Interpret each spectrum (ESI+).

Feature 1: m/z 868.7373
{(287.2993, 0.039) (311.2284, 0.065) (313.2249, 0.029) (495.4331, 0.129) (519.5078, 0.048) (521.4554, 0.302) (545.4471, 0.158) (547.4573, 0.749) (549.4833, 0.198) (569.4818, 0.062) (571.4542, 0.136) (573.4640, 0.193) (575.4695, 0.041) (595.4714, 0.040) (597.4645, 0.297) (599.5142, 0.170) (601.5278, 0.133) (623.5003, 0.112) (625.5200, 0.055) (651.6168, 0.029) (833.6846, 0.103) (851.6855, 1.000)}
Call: Tentative composition C55H98NO6+. It comes off at 26.5 min.

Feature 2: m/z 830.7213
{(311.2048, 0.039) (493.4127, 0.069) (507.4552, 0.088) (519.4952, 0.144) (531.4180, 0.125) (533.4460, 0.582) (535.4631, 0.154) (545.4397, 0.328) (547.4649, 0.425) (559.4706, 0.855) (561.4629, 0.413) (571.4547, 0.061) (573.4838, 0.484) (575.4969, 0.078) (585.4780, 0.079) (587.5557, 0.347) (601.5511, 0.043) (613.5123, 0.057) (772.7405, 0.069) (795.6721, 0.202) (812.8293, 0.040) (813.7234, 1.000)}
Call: The ion is C52H96NO6+. It comes off at 26.4 min.

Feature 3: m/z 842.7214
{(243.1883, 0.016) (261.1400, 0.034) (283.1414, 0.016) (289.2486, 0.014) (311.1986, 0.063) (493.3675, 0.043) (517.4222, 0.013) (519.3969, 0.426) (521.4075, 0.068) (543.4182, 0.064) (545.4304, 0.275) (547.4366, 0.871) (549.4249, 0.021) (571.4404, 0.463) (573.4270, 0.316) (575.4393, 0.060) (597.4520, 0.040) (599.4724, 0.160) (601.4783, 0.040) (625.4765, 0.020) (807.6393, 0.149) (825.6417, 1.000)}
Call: Tentative composition C53H96NO6+. It comes off at 26.3 min.

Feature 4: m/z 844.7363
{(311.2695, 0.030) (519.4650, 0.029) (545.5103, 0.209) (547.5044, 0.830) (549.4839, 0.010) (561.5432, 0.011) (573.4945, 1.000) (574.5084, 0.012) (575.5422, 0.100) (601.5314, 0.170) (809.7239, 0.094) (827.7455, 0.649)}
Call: The ion is C53H98NO6+. A better scan would help confirm this. It comes off at 26.6 min.

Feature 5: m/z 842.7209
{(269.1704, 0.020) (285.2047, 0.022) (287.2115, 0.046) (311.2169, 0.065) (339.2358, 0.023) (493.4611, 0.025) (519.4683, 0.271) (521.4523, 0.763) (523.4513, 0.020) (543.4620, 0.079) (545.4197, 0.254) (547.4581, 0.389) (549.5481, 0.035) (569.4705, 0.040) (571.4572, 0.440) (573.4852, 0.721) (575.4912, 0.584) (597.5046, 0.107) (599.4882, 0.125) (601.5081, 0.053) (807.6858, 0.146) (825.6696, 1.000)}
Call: Tentative composition C53H96NO6+. It comes off at 26.5 min.
Peak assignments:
  m/z 543.4620 C32H63O6+
  m/z 545.4197 C34H57O5+
  m/z 547.4581 C34H61NO4+•
  m/z 571.4572 C36H61NO4+•
  m/z 573.4852 C37H65O4+
  m/z 575.4912 C36H65NO4+•
  m/z 599.4882 C38H65NO4+•
  m/z 807.6858 C53H91O5+ (loss of H2O + NH3)

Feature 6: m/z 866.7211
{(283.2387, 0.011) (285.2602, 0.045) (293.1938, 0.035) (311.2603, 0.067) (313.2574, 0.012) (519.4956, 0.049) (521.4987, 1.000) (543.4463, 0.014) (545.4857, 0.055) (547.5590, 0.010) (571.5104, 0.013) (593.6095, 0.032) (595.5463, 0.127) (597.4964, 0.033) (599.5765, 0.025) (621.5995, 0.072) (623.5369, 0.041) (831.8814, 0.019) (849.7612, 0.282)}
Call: Tentative composition C55H96NO6+. It comes off at 26.3 min.

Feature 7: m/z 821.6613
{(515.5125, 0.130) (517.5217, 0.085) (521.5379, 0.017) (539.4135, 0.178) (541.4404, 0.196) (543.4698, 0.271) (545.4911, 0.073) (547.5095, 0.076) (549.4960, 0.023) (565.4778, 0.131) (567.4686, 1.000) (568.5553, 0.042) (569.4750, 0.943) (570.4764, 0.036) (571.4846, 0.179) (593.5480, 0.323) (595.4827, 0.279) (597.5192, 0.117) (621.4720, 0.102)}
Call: The ion is C51H90NaO6+. A better scan would help confirm this. It comes off at 26.3 min.

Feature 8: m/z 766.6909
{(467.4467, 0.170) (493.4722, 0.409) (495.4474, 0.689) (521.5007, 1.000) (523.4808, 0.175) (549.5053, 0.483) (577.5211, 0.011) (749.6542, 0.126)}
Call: The ion is C47H92NO6+. It comes off at 26.4 min.

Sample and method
Species: Homo sapiens
Mass spectrometer: LTQ Orbitrap Velos
Treatment: mock infection
Material: cultured cells (lipid extract)
Time: 48 h post infection
Strain: Huh7 cell line
Method: positive ion mode lipidomics, LC-MS/MS
Study: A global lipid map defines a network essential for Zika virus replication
Tags: lipidomics, Zika virus
MassIVE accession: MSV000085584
